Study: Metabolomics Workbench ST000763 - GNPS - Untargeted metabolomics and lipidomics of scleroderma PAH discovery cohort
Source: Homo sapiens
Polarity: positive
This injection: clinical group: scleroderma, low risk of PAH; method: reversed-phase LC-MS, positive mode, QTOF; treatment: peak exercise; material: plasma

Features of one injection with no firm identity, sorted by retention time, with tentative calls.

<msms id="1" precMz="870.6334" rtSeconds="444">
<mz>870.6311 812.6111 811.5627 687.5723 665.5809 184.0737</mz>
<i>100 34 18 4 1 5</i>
<annotation>"C50H90NNaO7P+ (precursor)" "C50H85O6P+•" "C47H81NaO7P+ loss of C3H9N" "" "" ""</annotation>
</msms>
Likely the lipid PC O-42:6 (C50H90NO7P, [M+Na]+).

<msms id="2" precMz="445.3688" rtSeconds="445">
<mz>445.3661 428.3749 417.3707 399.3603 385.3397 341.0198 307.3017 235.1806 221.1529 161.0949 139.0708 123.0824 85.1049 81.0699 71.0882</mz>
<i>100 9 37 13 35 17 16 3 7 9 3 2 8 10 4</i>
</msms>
Ion formula probably C29H49O3+. A better scan would help confirm this.

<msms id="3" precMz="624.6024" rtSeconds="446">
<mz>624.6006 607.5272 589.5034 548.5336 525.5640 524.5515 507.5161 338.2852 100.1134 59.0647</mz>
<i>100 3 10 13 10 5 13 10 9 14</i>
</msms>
Reads as inorganic or metal-containing ion.

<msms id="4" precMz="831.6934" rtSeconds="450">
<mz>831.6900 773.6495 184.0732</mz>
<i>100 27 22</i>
<annotation>"C47H96N2O7P+ (precursor)" "C44H90N2O6P+ loss of C3H6O" "C5H15NO4P+"</annotation>
</msms>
Likely the lipid SM 42:1;O3 (C47H95N2O7P, [M+H]+). A better scan would help confirm this.

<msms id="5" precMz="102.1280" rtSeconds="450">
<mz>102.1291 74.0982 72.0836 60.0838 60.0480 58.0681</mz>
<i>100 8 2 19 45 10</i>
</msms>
Ion formula probably C6H16N+.

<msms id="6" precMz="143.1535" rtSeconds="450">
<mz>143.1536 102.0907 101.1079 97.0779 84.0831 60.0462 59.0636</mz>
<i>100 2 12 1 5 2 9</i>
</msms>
Ion C8H19N2+, likely [M+H]+ of C8H18N2; structure open.

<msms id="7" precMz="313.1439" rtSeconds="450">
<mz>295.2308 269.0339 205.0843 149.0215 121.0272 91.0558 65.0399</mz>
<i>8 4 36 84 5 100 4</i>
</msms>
Ion formula probably C19H21O4+. A better scan would help confirm this. Some main peaks are unassigned, so the spectrum may be mixed.

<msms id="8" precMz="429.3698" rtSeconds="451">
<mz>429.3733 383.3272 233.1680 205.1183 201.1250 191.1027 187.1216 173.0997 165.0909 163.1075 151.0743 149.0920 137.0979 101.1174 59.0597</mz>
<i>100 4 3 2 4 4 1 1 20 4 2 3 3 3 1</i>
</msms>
Composition C29H49O2+; not identified further. A better scan would help confirm this.

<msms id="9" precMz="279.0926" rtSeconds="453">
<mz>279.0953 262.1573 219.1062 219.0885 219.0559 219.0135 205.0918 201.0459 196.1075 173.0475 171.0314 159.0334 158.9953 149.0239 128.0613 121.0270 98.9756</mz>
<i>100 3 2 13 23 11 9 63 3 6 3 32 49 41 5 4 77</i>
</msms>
Composition C18H16OP+; not identified further. Some main peaks are unassigned, so the spectrum may be mixed.

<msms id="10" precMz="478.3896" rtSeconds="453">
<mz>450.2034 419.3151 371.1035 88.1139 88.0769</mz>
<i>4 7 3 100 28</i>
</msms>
Composition C29H52NO4+; not identified further. A better scan would help confirm this.

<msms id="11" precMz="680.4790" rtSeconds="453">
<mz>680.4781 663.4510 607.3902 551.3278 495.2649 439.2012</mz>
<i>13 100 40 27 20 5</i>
<annotation>"C42H67NO4P+ (precursor)" "C42H64O4P+ loss of NH3" "C38H56O4P+ loss of C4H11N" "C34H48O4P+ loss of C8H19N" "C30H40O4P+ loss of C12H27N" "C26H32O4P+"</annotation>
</msms>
[M+NH4]+ of C42H63O4P, probably Tris(2,4-di-tert-butylphenyl)phosphate, CC(C)(C)c1ccc(OP(=O)(Oc2ccc(C(C)(C)C)cc2C(C)(C)C)Oc2ccc(C(C)(C)C)cc2C(C)(C)C)c(C(C)(C)C)c1. Likely class: Organic phosphoric acids and derivatives.
Chance of each structure for C42H63O4P [M+NH4]+: Tris(2,4-di-tert-butylphenyl)phosphate, CC(C)(C)c1ccc(OP(=O)(Oc2ccc(C(C)(C)C)cc2C(C)(C)C)Oc2ccc(C(C)(C)C)cc2C(C)(C)C)c(C(C)(C)C)c1 0.73 | tris(3,5-ditert-butylphenyl) phosphate, CC(C)(C)c1cc(OP(=O)(Oc2cc(C(C)(C)C)cc(C(C)(C)C)c2)Oc2cc(C(C)(C)C)cc(C(C)(C)C)c2)cc(C(C)(C)C)c1 0.04 | none of these 0.23

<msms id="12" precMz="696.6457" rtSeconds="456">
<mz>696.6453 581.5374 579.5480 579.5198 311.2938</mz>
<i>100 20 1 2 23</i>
<annotation>"C43H86NO5+ (precursor)" "" "C41H71O+ loss of C2H15NO4" "" "C20H39O2+"</annotation>
</msms>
Ion formula probably C43H86NO5+.

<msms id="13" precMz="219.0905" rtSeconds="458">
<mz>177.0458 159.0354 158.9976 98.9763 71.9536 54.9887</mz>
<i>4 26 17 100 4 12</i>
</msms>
Reads as metal adduct ion.

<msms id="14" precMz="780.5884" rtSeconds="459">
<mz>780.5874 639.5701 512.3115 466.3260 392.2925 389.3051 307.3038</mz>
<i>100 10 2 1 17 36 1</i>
<annotation>"C45H83NO7P+ (precursor)" "C43H75O3+ loss of C2H8NO4P" "C27H47NO6P+" "" "" "C25H41O3+" ""</annotation>
</msms>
A weak lead: PE O-40:5, C45H82NO7P, [M+H]+.

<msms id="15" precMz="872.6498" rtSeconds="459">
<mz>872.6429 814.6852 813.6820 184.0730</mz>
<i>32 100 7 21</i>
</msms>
Ion formula probably C50H92NNaO7P+. Some main peaks are unassigned, so the spectrum may be mixed.

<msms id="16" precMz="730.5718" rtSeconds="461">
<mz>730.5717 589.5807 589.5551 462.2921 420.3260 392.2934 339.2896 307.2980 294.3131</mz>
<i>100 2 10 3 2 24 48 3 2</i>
<annotation>"C41H81NO7P+ (precursor)" "" "C39H73O3+ loss of C2H8NO4P" "" "" "" "C21H39O3+" "C21H39O+" ""</annotation>
</msms>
A weak lead: PE O-36:2, C41H80NO7P, [M+H]+.
